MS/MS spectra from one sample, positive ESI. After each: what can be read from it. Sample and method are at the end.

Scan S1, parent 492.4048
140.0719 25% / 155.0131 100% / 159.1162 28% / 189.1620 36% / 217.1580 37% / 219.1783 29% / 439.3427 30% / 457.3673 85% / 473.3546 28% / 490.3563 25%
Best ion formula, uncertain: C30H54NO4+. Observed at 566 s.

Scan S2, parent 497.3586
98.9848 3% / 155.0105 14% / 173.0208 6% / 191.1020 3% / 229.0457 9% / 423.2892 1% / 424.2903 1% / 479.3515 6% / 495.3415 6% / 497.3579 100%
Best ion formula, uncertain: C30H50NaO4+. This ion alone may not settle the call. Estimated probability 0.81. Observed at 564 s.
Fragment ions: 497.3579 = C30H50NaO4+ (precursor) | 479.3515 = C30H48NaO3+ (loss of H2O) | 423.2892 = C26H40NaO3+ (loss of C4H10O) | 173.0208 = C8H6NaO3+

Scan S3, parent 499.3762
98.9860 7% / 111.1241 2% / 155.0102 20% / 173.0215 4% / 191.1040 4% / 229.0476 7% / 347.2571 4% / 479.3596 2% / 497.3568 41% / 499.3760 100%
Best ion formula, uncertain: C30H52NaO4+. This scan alone may not settle the call. Observed at 569 s.

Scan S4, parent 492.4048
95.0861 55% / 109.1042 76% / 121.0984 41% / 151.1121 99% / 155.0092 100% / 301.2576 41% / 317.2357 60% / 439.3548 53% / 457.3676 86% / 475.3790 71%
Best ion formula, uncertain: C30H54NO4+. Much of the strong signal is not assigned to this ion. Observed at 565 s.

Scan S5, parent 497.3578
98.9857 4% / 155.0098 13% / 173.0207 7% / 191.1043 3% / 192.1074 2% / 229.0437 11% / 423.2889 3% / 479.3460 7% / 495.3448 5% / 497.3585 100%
Best ion formula, uncertain: C30H50NaO4+. This ion alone may not settle the call. Observed at 566 s.

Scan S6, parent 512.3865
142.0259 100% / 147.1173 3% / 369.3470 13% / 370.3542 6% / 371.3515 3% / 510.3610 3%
Best ion formula, uncertain: C29H55NO4P+. This scan alone may not settle the call. Estimated probability 0.80. Observed at 574 s.
Fragment ions: 142.0259 = C2H9NO4P+

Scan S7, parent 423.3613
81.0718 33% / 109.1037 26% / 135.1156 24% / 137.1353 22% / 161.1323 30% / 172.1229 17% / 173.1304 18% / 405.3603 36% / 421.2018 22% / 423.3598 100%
Best ion formula, uncertain: C30H47O+. This scan alone may not settle the call. Much of the strong signal is not assigned to this ion. Observed at 570 s.

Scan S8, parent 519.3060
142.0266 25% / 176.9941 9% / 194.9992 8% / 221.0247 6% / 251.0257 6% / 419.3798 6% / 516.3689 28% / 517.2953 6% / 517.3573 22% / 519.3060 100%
Best ion formula, uncertain: C24H49NaO8P+. This ion alone may not settle the call. Observed at 565 s.

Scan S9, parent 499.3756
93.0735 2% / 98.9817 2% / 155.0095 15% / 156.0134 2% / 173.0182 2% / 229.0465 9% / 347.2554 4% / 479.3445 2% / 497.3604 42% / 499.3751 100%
Best ion formula, uncertain: C30H52NaO4+. Observed at 571 s.

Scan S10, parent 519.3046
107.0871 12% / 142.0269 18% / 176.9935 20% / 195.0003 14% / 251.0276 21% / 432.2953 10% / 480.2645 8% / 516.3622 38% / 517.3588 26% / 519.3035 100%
Best ion formula, uncertain: C24H49NaO8P+. This ion alone may not settle the call. Observed at 566 s.

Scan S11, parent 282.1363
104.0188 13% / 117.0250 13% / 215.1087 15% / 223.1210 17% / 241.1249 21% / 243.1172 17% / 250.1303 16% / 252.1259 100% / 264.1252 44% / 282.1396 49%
Mass differences fit CH2O to 252.1259. Tentative formulas, best first: C14H21ClN3O+ (41% of fragment height). Observed at 574 s.

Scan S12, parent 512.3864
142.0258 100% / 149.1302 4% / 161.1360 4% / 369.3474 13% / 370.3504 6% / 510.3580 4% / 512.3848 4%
Best ion formula, uncertain: C29H55NO4P+. This scan alone may not settle the call. Estimated probability 0.80. Observed at 573 s.
Fragment ions: 512.3848 = C29H55NO4P+ (precursor) | 142.0258 = C2H9NO4P+

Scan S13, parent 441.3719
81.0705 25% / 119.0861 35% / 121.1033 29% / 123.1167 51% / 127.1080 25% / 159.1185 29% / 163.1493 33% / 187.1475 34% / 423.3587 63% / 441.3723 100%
The ion is C30H49O2+. Much of the strong signal is not assigned to this ion. Observed at 572 s.

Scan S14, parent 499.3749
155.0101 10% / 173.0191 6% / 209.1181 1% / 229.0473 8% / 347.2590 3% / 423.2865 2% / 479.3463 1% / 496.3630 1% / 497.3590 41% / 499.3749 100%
Best ion formula, uncertain: C30H52NaO4+. Observed at 572 s.

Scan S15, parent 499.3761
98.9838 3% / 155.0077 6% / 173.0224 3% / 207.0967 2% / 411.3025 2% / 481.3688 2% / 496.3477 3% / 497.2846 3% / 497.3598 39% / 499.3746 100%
Best ion formula, uncertain: C30H52NaO4+. This scan alone may not settle the call. Observed at 562 s.

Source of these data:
Source: Mus musculus
MS platform: maXis
Preparation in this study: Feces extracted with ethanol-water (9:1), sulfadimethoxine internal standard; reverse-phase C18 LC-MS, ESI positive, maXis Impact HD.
Sample metadata: method: reverse phase C18, ESI positive, maXis Impact HD; treatment: high-fat diet; genotype: Iga knockout; strain: C57Bl/6; health: T1d, NASH driven HCC, no IgA; antibiotics: none; extract: ethanol-water (9:1); material: feces; time: 6 months
Study: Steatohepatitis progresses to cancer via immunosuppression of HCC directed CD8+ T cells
